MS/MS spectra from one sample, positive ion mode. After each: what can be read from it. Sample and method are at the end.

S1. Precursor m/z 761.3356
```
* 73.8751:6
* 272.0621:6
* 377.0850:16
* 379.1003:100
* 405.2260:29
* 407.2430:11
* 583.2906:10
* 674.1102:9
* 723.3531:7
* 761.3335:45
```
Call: Likely formula C37H54O15 ([M+Na]+, ion C37H54NaO15+). tR 5.7 min.
Peaks:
- m/z 761.3335 C37H54NaO15+ precursor
- m/z 583.2906 C33H43O9+
- m/z 407.2430 C23H35O6+
- m/z 379.1003 C16H20NaO9+
- m/z 377.0850 C16H18NaO9+

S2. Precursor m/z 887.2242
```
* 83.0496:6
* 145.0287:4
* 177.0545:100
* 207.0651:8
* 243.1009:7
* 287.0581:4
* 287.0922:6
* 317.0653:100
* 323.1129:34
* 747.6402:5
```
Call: Likely formula C41H42O22 ([M+H]+, ion C41H43O22+). Likely class: Flavonoids. tR 5.8 min.
Peaks:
- m/z 323.1129 C16H19O7+
- m/z 317.0653 C16H13O7+
- m/z 287.0922 C16H15O5+
- m/z 243.1009 C15H15O3+
- m/z 207.0651 C11H11O4+
- m/z 177.0545 C10H9O3+
- m/z 145.0287 C9H5O2+
- m/z 83.0496 C5H7O+
Candidates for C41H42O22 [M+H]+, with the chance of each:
- COc1cc(C=CC(=O)OC2C(C)OC(OC3C(Oc4c(-c5ccc(O)c(OC)c5)oc5cc(O)cc(O)c5c4=O)OC(COC(=O)CC(=O)O)C(O)C3O)C(O)C2O)ccc1O (in silico) 0.12
- other 0.88

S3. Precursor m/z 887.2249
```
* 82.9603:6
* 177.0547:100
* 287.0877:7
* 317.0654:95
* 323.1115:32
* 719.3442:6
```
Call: Likely formula C41H42O22 ([M+H]+, ion C41H43O22+). tR 5.8 min.
Peaks:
- m/z 317.0654 C16H13O7+
- m/z 177.0547 C10H9O3+
Candidates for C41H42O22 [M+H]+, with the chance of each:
- COc1cc(C=CC(=O)OC2C(C)OC(OC3C(Oc4c(-c5ccc(O)c(OC)c5)oc5cc(O)cc(O)c5c4=O)OC(COC(=O)CC(=O)O)C(O)C3O)C(O)C2O)ccc1O (in silico) 0.12
- other 0.88

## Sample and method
Organism: Celosia argentea
Acquired on: Orbitrap Fusion
Setting: botanical garden, adult live plants
Material: flower
Data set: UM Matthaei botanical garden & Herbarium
